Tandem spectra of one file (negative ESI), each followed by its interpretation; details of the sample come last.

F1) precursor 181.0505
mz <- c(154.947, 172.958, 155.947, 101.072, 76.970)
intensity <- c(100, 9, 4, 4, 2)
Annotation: Tentative composition C9H9O4-. Much of the strong signal is not assigned to this ion.

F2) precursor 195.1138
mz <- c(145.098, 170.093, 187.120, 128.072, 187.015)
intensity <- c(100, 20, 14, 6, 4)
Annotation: Tentative composition C10H15N2O2-. Estimated probability 0.65.
Fragment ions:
145.098 C6H13N2O2- (C4H2 lost)
128.072 C6H10NO2- (C4H5N lost)

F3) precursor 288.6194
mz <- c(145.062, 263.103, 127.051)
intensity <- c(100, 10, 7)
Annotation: No annotation.

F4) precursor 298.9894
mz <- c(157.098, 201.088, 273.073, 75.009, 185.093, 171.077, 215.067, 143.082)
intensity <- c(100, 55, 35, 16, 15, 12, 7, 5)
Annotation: By mass alone: 75.009 C2H3O3-.

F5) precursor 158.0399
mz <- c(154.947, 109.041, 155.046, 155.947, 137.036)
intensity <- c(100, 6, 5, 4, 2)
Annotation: By mass alone: 109.041 C5H5N2O-.

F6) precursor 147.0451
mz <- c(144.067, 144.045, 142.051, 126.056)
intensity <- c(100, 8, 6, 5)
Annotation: The ion is C9H7O2-. Much of the strong signal is not assigned to this ion.

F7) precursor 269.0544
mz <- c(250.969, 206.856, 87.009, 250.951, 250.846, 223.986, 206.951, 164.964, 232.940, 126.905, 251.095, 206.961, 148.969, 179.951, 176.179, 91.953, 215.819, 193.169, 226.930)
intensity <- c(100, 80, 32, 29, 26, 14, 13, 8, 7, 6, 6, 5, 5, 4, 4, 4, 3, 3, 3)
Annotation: Reads as inorganic or metal-containing ion. Estimated probability 0.65.

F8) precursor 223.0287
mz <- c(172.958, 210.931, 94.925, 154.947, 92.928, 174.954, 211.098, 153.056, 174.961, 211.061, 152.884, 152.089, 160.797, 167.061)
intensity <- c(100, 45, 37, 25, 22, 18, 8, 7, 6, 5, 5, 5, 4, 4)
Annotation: Reads as inorganic or metal-containing ion. Estimated probability 0.65.

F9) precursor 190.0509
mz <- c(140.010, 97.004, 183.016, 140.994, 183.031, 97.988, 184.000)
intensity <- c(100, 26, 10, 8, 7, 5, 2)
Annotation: Tentative composition C10H8NO3-. Another ion of the same compound would help confirm this. Much of the strong signal is not assigned to this ion.

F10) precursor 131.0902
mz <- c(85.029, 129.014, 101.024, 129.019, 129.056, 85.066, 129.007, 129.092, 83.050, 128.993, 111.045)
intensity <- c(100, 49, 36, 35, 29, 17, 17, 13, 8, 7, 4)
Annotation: No confident match or formula.

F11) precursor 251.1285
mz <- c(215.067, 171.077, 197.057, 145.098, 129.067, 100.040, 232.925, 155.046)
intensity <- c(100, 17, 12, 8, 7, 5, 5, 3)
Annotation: By mass alone: 145.098 C6H13N2O2-, 129.067 C5H9N2O2-, 100.040 C4H6NO2-.

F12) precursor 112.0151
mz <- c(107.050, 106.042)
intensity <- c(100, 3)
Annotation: Tentative composition C3H2N3O2-. Much of the strong signal is not assigned to this ion.

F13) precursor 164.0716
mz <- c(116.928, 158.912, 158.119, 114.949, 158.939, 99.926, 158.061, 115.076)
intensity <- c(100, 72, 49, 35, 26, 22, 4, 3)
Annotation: Tentative composition C9H10NO2-. Much of the strong signal is not assigned to this ion.

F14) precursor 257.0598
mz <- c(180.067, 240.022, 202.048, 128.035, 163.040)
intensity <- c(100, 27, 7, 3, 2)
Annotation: Ranked ion formulas (unconfirmed): C10H13N2O4S-, score 0.89. If right, neutral C10H14N2O4S, [M-H]-.

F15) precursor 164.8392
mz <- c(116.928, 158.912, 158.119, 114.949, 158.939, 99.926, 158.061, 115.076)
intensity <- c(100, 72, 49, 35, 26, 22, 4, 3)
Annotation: Reads as inorganic or metal-containing ion. Estimated probability 0.65.

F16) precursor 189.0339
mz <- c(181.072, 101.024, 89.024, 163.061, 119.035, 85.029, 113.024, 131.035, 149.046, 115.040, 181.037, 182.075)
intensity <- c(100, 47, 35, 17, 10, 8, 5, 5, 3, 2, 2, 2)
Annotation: By mass alone: 101.024 C4H5O3-, 89.024 C3H5O3-, 85.029 C4H5O2-. Often a marker: 89.024 (lactate); isomers are possible.
